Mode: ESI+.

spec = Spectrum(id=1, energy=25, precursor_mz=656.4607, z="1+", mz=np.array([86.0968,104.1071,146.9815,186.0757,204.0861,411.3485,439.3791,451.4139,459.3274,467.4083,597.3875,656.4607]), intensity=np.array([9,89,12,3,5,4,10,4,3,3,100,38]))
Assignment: The ion is C34H68NNaO7P+. Likely class: Glycerophospholipids. tR 7.6 min.

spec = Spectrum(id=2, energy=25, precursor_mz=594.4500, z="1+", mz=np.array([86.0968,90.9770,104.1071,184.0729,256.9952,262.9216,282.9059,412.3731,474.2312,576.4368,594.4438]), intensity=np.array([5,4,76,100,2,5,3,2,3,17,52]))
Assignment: By mass alone: 104.1071 C5H14NO+, 86.0968 C5H12N+. Formula candidates: C38H60NO4+ (score 0.92, explains 59%). tR 6.8 min.

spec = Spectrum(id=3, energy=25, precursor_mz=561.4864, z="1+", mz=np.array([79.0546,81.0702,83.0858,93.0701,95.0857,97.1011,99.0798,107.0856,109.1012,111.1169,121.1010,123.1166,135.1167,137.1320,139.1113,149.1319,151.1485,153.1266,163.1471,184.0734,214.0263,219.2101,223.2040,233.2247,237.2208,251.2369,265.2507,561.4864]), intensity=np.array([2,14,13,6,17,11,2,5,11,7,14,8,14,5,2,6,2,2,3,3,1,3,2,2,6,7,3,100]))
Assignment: Best ion formula, uncertain: C36H65O4+. tR 7.6 min.

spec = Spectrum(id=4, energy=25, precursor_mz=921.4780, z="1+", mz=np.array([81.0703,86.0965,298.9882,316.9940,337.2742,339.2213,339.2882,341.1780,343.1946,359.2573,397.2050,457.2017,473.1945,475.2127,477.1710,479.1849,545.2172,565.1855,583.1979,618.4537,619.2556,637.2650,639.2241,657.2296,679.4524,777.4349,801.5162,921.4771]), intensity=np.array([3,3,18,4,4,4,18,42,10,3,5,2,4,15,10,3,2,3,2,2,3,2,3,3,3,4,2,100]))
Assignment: Best ion formula, uncertain: C52H76KNaO8P+. This ion alone may not settle the call. tR 7.5 min.

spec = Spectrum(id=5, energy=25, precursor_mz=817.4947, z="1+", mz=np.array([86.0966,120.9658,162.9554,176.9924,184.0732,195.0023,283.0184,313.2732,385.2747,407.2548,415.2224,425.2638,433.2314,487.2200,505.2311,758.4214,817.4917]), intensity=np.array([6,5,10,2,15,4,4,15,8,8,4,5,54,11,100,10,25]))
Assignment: Best ion formula, uncertain: C44H75NaO10P+. tR 7.5 min.

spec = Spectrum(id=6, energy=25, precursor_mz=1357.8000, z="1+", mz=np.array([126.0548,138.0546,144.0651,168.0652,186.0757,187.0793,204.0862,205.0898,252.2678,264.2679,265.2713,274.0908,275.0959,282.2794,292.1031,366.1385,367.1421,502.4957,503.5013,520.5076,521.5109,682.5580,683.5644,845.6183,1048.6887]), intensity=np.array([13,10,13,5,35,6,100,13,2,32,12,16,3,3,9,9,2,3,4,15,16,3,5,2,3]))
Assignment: C65H118N3O26+; most likely C65H117N3O26 as [M+H]+. No structure assigned. What was isolated is the M+1 isotope of that ion. tR 7.5 min.

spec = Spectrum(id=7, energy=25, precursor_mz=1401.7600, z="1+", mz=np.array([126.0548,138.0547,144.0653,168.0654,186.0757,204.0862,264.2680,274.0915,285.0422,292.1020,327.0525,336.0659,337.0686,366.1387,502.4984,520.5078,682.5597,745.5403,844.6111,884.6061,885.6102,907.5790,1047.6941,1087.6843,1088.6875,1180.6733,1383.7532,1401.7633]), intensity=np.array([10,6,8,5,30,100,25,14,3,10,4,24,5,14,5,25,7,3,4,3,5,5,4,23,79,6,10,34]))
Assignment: By mass alone: 144.0653 C6H10NO3+, 138.0547 C7H8NO2+, 126.0548 C6H8NO2+. The spectrum may be mixed. tR 7.6 min.

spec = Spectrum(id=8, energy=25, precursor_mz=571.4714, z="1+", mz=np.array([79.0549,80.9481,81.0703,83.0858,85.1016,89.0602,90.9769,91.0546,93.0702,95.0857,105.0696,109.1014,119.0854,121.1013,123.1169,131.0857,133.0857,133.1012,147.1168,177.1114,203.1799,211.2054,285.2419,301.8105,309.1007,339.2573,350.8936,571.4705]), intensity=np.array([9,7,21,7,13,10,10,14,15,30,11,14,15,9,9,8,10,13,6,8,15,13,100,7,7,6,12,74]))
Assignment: By mass alone: 119.0854 C9H11+, 95.0857 C7H11+, 81.0703 C6H9+. tR 6.9 min.

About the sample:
Species: Homo sapiens
Mass spectrometer: ABI Sciex 6600 TripleTOF
Genotype: wild type
Material: Cultured cells
Strain: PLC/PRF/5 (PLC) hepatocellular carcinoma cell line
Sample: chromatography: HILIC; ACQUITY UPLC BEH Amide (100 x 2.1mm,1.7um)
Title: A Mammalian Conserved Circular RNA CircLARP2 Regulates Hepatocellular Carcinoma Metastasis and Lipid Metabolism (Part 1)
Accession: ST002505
